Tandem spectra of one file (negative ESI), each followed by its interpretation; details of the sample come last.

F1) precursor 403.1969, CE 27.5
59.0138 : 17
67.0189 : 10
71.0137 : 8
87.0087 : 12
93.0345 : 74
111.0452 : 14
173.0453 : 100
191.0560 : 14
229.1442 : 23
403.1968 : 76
Tentative composition C19H31O9-. The call may need more than this one scan.
Peaks: 403.1968 C19H31O9- (precursor); 229.1442 C12H21O4-; 191.0560 C7H11O6-; 173.0453 C7H9O5-; 111.0452 C6H7O2-; 93.0345 C6H5O-; 87.0087 C3H3O3-; 71.0137 C3H3O2-; 67.0189 C4H3O-; 59.0138 C2H3O2-

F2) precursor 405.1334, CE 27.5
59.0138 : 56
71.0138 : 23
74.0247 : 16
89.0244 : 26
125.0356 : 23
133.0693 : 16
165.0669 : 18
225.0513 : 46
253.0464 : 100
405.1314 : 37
Fragments with one fitting formula: 125.0356 C5H5N2O2-, 89.0244 C3H5O3-, 74.0247 C2H4NO2-, 71.0138 C3H3O2-, 59.0138 C2H3O2-. Formula: undetermined. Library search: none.

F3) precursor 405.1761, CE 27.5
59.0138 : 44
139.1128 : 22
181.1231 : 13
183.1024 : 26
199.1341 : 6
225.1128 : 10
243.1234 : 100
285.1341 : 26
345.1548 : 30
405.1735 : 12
The ion is C18H29O10-.

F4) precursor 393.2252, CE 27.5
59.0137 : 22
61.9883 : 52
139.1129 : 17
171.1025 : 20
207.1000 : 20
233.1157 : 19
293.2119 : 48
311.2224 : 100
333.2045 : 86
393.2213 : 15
Losses from the precursor: C2H4O2 to 333.2045. Fragments with one fitting formula: 139.1129 C9H15O-, 59.0137 C2H3O2-. Formula: undetermined. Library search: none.

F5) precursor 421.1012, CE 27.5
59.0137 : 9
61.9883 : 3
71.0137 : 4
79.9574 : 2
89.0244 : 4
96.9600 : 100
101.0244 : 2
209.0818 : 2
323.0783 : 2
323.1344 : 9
Ranked ion formulas (unconfirmed): C18H21N4O4S2- 0.68. Top candidate: [M-H]- of C18H22N4O4S2. If C18H21N4O4S2-: fragments: 323.1344 C18H19N4S-, 96.9600 HO4S-, 71.0137 C3H3O2-, 59.0137 C2H3O2-. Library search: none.

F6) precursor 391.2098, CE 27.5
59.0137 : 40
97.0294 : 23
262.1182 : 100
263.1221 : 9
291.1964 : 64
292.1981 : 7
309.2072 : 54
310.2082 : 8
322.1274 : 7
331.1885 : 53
Losses from the precursor: C2H4O2 to 331.1885. Fragments with one fitting formula: 97.0294 C5H5O2-, 59.0137 C2H3O2-. Formula: undetermined. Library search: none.

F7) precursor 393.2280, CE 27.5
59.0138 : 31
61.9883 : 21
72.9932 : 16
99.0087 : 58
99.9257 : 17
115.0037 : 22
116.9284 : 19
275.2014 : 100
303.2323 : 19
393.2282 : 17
Tentative composition C22H33O6-.

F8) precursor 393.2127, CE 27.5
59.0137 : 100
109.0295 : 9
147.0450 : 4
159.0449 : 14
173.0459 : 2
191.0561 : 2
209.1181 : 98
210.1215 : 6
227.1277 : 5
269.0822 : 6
Ranked ion formulas (unconfirmed): C18H33O9- 0.89. If C18H33O9-: fragments: 209.1181 C12H17O3-, 159.0449 C10H7O2-, 109.0295 C6H5O2-, 59.0137 C2H3O2-. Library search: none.

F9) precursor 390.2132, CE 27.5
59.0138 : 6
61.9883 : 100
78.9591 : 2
Tentative composition C18H32NO8-.
Peaks: 59.0138 C2H3O2-

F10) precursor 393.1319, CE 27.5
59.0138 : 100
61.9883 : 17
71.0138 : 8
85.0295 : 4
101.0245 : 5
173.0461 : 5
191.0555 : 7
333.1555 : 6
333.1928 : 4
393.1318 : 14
Fragments with one fitting formula: 101.0245 C4H5O3-, 71.0138 C3H3O2-, 59.0138 C2H3O2-. Formula: undetermined. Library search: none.

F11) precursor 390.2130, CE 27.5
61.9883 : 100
Tentative composition C18H32NO8-.

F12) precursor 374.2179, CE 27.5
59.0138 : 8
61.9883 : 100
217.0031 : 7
Fragments with one fitting formula: 59.0138 C2H3O2-. Ranked ion formulas (unconfirmed): C18H32NO7- 0.61. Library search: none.

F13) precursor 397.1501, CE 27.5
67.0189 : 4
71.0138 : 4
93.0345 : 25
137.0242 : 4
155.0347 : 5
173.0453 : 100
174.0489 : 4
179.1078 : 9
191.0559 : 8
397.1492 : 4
Tentative composition C19H25O9-.
Peaks: 397.1492 C19H25O9- (precursor); 191.0559 C7H11O6-; 179.1078 C11H15O2-; 173.0453 C7H9O5-; 155.0347 C7H7O4-; 93.0345 C6H5O-; 67.0189 C4H3O-

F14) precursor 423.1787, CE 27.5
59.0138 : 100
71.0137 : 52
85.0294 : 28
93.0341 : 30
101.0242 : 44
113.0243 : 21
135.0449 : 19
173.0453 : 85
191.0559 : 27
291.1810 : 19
Fragments with one fitting formula: 113.0243 C5H5O3-, 101.0242 C4H5O3-, 85.0294 C4H5O2-, 71.0137 C3H3O2-, 59.0138 C2H3O2-. Formula: undetermined. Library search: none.

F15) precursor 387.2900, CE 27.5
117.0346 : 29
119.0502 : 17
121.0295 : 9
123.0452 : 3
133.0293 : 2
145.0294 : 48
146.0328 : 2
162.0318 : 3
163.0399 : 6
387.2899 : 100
Tentatively Hexadecyl 3-(4-hydroxyphenyl)prop-2-enoate, CCCCCCCCCCCCCCCCOC(=O)C=Cc1ccc(O)cc1 or a related isomer (C25H40O3, [M-H]-). Class: Cinnamic acids and derivatives.
Possible structures for C25H40O3 [M-H]- (probability): Hexadecyl 3-(4-hydroxyphenyl)prop-2-enoate, CCCCCCCCCCCCCCCCOC(=O)C=Cc1ccc(O)cc1: 57%; other: 43%
Peaks: 387.2899 C25H39O3- (precursor); 163.0399 C9H7O3-; 145.0294 C9H5O2-; 123.0452 C7H7O2-; 121.0295 C7H5O2-; 119.0502 C8H7O-; 117.0346 C8H5O-

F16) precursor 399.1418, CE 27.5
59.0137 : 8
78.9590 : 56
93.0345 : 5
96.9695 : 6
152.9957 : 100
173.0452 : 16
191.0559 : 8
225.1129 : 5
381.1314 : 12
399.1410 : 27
Likely formula C15H29O10P ([M-H]-, ion C15H28O10P-).
Peaks: 399.1410 C15H28O10P- (precursor); 225.1129 C12H17O4-; 191.0559 C7H11O6-; 173.0452 C7H9O5-; 152.9957 C3H6O5P-; 96.9695 H2O4P-; 93.0345 C6H5O-; 78.9590 O3P-; 59.0137 C2H3O2-

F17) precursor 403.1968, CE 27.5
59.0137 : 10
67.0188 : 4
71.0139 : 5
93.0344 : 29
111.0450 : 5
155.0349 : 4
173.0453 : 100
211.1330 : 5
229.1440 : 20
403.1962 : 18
Fragments with one fitting formula: 93.0344 C6H5O-, 59.0137 C2H3O2-. Formula: undetermined. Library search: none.

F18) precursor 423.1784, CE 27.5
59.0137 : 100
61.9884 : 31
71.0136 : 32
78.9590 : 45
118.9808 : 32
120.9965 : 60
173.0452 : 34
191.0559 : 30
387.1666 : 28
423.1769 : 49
Fragments with one fitting formula: 71.0136 C3H3O2-, 59.0137 C2H3O2-. Formula: undetermined. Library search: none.

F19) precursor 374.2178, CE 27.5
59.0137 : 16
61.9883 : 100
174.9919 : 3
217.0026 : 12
Fragments with one fitting formula: 59.0137 C2H3O2-. Ranked ion formulas (unconfirmed): C18H32NO7- 0.44. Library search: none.

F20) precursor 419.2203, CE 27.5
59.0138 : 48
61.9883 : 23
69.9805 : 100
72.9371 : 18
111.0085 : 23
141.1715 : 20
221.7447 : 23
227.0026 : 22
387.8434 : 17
Fragments with one fitting formula: 111.0085 C5H3O3-, 59.0138 C2H3O2-. Formula: undetermined. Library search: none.

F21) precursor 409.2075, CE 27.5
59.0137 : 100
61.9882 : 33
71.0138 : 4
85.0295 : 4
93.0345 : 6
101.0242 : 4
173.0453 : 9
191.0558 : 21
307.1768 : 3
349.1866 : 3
Tentative composition C18H33O10-.
Peaks: 191.0558 C7H11O6-; 173.0453 C7H9O5-; 93.0345 C6H5O-; 85.0295 C4H5O2-; 59.0137 C2H3O2-

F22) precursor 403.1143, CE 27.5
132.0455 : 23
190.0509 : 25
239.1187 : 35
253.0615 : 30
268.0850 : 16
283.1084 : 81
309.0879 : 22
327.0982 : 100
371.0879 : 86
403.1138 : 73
Likely formula C19H20N2O8 ([M-H]-, ion C19H19N2O8-).

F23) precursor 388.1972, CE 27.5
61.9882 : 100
Tentative composition C18H30NO8-.

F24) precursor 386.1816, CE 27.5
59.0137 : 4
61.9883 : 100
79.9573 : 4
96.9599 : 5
Ranked ion formulas (unconfirmed): C18H28NO8- 0.71. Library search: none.

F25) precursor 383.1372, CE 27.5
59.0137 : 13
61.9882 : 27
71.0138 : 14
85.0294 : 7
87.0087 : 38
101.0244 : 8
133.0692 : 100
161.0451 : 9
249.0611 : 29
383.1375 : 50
Fragments with one fitting formula: 101.0244 C4H5O3-, 87.0087 C3H3O3-, 85.0294 C4H5O2-, 71.0138 C3H3O2-, 59.0137 C2H3O2-. Formula: undetermined. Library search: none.

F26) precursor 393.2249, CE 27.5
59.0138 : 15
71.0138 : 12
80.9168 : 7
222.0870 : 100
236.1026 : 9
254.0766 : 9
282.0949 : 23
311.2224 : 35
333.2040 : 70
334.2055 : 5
Losses from the precursor: C2H4O2 to 333.2040. Fragments with one fitting formula: 71.0138 C3H3O2-, 59.0138 C2H3O2-. Formula: undetermined. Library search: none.

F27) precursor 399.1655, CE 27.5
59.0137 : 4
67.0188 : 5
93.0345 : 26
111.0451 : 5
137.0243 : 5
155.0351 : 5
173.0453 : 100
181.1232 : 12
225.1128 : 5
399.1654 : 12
Fragments with one fitting formula: 111.0451 C6H7O2-, 93.0345 C6H5O-. Formula: undetermined. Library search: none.

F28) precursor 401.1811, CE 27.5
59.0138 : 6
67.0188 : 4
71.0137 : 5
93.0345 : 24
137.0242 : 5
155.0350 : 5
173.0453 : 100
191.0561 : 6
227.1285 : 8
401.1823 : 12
Fragments with one fitting formula: 93.0345 C6H5O-, 71.0137 C3H3O2-, 59.0138 C2H3O2-. Formula: undetermined. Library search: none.

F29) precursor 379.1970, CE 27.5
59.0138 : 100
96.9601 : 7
Tentative composition C17H31O9-.
Peaks: 59.0138 C2H3O2-

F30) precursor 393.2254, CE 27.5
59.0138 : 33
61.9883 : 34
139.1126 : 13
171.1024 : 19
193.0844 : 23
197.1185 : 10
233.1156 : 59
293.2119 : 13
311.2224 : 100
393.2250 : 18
Fragments with one fitting formula: 59.0138 C2H3O2-. Formula: undetermined. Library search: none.

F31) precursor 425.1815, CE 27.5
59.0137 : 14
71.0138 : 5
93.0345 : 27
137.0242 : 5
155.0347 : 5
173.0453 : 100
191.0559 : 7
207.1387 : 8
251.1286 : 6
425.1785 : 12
Tentative composition C21H29O9-.
Peaks: 425.1785 C21H29O9- (precursor); 251.1286 C14H19O4-; 207.1387 C13H19O2-; 191.0559 C7H11O6-; 173.0453 C7H9O5-; 155.0347 C7H7O4-; 137.0242 C7H5O3-; 93.0345 C6H5O-; 71.0138 C3H3O2-; 59.0137 C2H3O2-

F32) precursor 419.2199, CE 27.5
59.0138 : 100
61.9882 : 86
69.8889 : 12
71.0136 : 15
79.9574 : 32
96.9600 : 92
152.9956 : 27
Fragments with one fitting formula: 71.0136 C3H3O2-, 59.0138 C2H3O2-. Formula: undetermined. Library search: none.

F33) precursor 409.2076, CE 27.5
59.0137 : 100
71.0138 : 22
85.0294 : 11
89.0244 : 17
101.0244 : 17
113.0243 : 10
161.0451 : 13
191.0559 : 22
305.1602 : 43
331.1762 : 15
Tentative composition C18H33O10-.
Peaks: 331.1762 C16H27O7- (loss of C2H6O3); 191.0559 C7H11O6-; 161.0451 C6H9O5-; 113.0243 C5H5O3-; 101.0244 C4H5O3-; 89.0244 C3H5O3-; 85.0294 C4H5O2-; 71.0138 C3H3O2-; 59.0137 C2H3O2-

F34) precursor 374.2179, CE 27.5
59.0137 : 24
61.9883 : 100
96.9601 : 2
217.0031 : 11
Fragments with one fitting formula: 59.0137 C2H3O2-. Ranked ion formulas (unconfirmed): C18H32NO7- 0.69. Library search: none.

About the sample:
Species named by the depositors: Calystegia hederacea
Instrument: Q Exactive
Data set: Reference metabolome of Calystegia hederacea, several tissues, redundant spectra removed
